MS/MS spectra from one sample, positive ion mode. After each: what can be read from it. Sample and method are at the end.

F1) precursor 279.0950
[(84.0809,10000) [C5H10N+ loss of C6H6NNaO5];(128.0705,7788) [C6H10NO2+ loss of C5H6NNaO3];(180.9040,6509);(163.0612,5474);(130.0860,5029) [C6H12NO2+ loss of C5H4NNaO3];(262.1281,4255);(225.1234,4148);(279.0953,2627) [C11H16N2NaO5+ (precursor)];(72.0810,2527) [C4H10N+];(81.0336,2211) [C5H5O+ loss of C6H11N2NaO4];(244.1180,1899);(139.0367,1548) [C5H8NaO3+ loss of C6H8N2O2];(243.1344,1179);(96.0442,940) [C5H6NO+ loss of C6H10NNaO4];(98.0600,938) [C5H8NO+ loss of C6H8NNaO4];(158.9223,937);(164.0646,911);(261.1456,909);(250.9152,864);(226.1077,831) [C11H16NO4+ loss of NNaO];(80.9481,814);(164.1060,800) [C10H14NO+ loss of CH2NNaO4];(82.0652,796) [C5H8N+ loss of C6H8NNaO5];(96.9219,686);(147.1127,591);(180.0656,554) [C9H10NO3+ loss of C2H6NNaO2];(218.9343,549);(260.1109,544)]
Annotation: C11H16N2NaO5+; most likely C11H16N2O5 as [M+Na]+. No structure assigned. Class: Pyrimidine nucleosides. This scan alone may not settle the call. Estimated probability 0.91. Retention time: 0.3 min.
Structure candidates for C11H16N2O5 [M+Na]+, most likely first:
- edoxudine, CCc1cn(C2CC(O)C(CO)O2)c(=O)[nH]c1=O 0.21
- 3-Methyl-thymidine, Cc1cn(C2CC(O)C(CO)O2)c(=O)n(C)c1=O 0.10
- O=C1NC2OCCC2=CN1C1CC(O)C(CO)O1 0.03
- CCc1cc(=O)[nH]c(=O)n1C1CC(O)C(CO)O1 0.03
- something else 0.63

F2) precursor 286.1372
[(196.1057,10000) [C7H15N3NaO2+ loss of C3H6O3];(286.1382,3970) [C10H21N3NaO5+ (precursor)];(154.0953,1655) [C5H13N3NaO+ loss of C5H8O4];(153.1003,1182) [C6H14N2NaO+ loss of C4H7NO4];(214.9631,701);(197.1088,669);(112.8959,563);(250.1142,443);(195.1099,412) [C8H16N2NaO2+ loss of C2H5NO3];(172.9517,393);(101.0596,343);(111.0894,341);(218.8596,338);(141.0658,334);(113.0208,332);(84.0809,321)]
Annotation: C10H21N3NaO5+; most likely C10H21N3O5 as [M+Na]+. No structure assigned. Another ion of the same compound would help confirm this. Estimated probability 0.75. Retention time: 0.3 min.

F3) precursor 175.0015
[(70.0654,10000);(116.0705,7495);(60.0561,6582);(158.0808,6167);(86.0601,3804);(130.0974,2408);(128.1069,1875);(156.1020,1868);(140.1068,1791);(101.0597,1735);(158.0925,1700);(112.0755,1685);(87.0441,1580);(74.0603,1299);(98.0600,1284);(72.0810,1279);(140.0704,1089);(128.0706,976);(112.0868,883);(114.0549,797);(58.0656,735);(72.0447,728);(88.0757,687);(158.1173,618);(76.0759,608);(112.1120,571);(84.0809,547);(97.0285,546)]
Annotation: Fragments with one fitting formula: 97.0285 C5H5O2+. Retention time: 0.3 min.

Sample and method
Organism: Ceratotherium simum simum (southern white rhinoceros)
MS platform: Q Exactive
Study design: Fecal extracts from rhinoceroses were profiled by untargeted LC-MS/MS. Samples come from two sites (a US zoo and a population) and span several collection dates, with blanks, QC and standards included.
Health: healthy
Sex: female
Setting: zoo
Extract: methanol-water (1:1)
Material: feces
Method: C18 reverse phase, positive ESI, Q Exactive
Latitude and longitude as deposited: 32.88 N, 117.23 W
Dataset: SD Zoo - Rhino fecal samples 2019
MassIVE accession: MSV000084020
